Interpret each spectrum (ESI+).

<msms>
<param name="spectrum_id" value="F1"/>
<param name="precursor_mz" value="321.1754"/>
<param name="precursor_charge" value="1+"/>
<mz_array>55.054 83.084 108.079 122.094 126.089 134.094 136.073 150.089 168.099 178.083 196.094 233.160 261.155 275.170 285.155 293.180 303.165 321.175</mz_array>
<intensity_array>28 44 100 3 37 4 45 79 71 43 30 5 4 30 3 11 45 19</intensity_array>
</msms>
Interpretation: Precursor loses H2O to 303.165, CO to 293.180, CH2O2 to 275.170. By mass alone: 55.054 C4H7+. No formula scored well. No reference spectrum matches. Observed at 4.8 min.

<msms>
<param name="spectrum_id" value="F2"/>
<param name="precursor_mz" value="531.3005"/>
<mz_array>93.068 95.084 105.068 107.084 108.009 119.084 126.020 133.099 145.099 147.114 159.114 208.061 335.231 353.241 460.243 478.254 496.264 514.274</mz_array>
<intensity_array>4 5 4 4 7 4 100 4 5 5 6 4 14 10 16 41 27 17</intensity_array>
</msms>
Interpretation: Precursor loses NH3 to 514.274, H2O + NH3 to 496.264. No formula scored well. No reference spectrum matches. Observed at 4.9 min.

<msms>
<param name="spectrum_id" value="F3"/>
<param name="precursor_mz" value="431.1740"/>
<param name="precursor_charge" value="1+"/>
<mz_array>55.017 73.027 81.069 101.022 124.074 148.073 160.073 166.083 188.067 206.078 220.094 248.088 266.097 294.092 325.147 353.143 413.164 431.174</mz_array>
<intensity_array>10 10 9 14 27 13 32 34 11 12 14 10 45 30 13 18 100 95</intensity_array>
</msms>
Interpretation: Precursor loses H2O to 413.164. By mass alone: 55.017 C3H3O+. No formula scored well. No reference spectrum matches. Observed at 5.0 min.

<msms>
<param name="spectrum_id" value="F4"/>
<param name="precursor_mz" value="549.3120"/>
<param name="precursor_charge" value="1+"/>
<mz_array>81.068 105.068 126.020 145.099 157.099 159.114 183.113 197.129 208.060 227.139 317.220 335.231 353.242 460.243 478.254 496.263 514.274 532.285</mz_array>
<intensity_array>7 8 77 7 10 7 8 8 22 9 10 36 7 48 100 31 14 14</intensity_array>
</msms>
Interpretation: Tentative composition C26H47N2O8S+. The selected precursor is its M+2 isotope peak. Observed at 5.0 min.

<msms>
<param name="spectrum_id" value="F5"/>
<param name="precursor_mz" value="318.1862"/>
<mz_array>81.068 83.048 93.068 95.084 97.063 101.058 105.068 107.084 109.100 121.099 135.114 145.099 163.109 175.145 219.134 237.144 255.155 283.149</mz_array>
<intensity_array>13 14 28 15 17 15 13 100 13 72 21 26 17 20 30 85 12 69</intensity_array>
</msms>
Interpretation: Precursor loses H2O + NH3 to 283.149. No formula scored well. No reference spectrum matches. Observed at 5.0 min.

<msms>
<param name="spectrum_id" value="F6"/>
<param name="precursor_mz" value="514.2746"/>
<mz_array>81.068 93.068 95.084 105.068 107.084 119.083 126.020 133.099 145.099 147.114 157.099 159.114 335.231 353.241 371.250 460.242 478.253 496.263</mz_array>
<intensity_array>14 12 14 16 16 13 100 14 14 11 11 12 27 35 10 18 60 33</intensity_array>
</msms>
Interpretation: Tentative composition C26H42NO7S+. The selected precursor is its M+2 isotope peak. Observed at 5.1 min.

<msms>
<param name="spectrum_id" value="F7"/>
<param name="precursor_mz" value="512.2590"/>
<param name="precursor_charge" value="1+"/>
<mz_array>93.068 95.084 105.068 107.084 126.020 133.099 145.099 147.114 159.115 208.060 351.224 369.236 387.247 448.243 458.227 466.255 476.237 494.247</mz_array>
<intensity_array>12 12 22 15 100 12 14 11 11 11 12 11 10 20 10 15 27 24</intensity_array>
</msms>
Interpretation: Precursor loses H2O to 494.247, 2 H2O to 476.237, CH2O2 to 466.255, CH2O2 + H2O to 448.243. No formula scored well. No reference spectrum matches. Observed at 5.1 min.

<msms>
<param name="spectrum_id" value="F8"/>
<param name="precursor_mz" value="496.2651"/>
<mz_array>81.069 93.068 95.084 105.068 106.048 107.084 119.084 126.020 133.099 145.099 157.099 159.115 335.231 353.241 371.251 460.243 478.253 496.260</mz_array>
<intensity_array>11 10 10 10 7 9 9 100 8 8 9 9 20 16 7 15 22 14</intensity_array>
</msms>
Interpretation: Precursor loses H2O to 478.253, 2 H2O to 460.243. No formula scored well. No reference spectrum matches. Observed at 5.1 min.

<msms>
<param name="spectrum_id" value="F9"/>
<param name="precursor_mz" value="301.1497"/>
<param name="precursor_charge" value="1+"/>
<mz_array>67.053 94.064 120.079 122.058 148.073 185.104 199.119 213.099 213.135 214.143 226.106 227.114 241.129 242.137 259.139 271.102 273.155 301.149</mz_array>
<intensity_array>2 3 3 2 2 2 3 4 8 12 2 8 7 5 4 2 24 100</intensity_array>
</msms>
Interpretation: Precursor loses CO to 273.155, C2H2O to 259.139. Ranked ion formulas (unconfirmed): C12H21N4O5+ 0.56. If right, neutral C12H20N4O5, [M+H]+. If C12H21N4O5+: peaks explained: 273.155 C11H21N4O4+, 271.102 C10H15N4O5+, 259.139 C10H19N4O4+, 241.129 C10H17N4O3+, 227.114 C9H15N4O3+, 226.106 C11H16NO4+, 213.135 C9H17N4O2+, 199.119 C8H15N4O2+. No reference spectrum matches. Observed at 5.2 min.

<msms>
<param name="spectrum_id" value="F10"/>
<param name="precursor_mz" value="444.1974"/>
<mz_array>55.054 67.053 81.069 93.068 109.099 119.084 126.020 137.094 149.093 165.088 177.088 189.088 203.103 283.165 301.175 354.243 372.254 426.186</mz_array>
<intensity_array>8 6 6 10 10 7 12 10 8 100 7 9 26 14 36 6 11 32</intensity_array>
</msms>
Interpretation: Precursor loses H2O to 426.186. By mass alone: 55.054 C4H7+. No formula scored well. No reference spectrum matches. Observed at 5.3 min.

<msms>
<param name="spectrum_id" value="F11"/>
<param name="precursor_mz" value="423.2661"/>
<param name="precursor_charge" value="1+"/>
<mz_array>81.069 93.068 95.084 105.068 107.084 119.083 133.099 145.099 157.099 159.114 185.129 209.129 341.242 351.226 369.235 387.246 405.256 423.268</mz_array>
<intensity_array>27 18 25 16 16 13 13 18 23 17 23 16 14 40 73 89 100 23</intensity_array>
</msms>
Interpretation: Precursor loses H2O to 405.256, 3 H2O to 369.235. No formula scored well. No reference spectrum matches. Observed at 5.3 min.

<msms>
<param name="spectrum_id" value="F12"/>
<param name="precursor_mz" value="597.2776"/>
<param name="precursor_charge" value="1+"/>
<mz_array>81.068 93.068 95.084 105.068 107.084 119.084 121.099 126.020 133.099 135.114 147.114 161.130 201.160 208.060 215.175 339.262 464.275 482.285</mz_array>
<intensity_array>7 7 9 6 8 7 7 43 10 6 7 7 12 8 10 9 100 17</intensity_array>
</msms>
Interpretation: Tentative composition C26H47N2O9S2+. The selected precursor is its M+2 isotope peak. Confidence 0.65. Observed at 5.4 min.

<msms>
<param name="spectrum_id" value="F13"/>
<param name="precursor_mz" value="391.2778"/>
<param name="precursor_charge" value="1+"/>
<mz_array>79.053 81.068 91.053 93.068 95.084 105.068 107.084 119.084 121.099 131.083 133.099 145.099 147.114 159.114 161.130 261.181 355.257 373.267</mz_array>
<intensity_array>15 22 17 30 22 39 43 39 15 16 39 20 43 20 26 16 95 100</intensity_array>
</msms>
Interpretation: Precursor loses H2O to 373.267, 2 H2O to 355.257. No formula scored well. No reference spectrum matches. Observed at 5.4 min.

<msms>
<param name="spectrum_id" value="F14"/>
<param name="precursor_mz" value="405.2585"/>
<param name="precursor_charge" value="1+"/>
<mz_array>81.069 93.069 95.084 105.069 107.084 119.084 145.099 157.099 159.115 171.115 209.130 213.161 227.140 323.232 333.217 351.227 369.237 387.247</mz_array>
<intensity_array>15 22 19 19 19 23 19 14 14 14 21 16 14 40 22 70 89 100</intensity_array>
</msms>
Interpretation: Precursor loses H2O to 387.247, 2 H2O to 369.237, 3 H2O to 351.227. Ranked ion formulas (unconfirmed): C19H37N2O7+ 0.73. If right, neutral C19H36N2O7, [M+H]+. If C19H37N2O7+: fragment formulas: 387.247 C19H35N2O6+, 369.237 C19H33N2O5+, 351.227 C19H31N2O4+, 333.217 C19H29N2O3+, 323.232 C18H31N2O3+, 227.140 C11H19N2O3+, 81.069 C6H9+. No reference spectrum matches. Observed at 5.5 min.

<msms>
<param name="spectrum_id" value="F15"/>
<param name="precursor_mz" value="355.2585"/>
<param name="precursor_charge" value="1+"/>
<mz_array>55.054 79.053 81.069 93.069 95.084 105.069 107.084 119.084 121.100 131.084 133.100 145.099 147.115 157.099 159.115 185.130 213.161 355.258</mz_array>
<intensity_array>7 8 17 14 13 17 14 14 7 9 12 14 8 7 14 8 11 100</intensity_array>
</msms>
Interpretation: By mass alone: 55.054 C4H7+. No formula scored well. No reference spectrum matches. Observed at 5.5 min.

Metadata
Organism: Mus musculus
Instrument: Q Exactive
Project: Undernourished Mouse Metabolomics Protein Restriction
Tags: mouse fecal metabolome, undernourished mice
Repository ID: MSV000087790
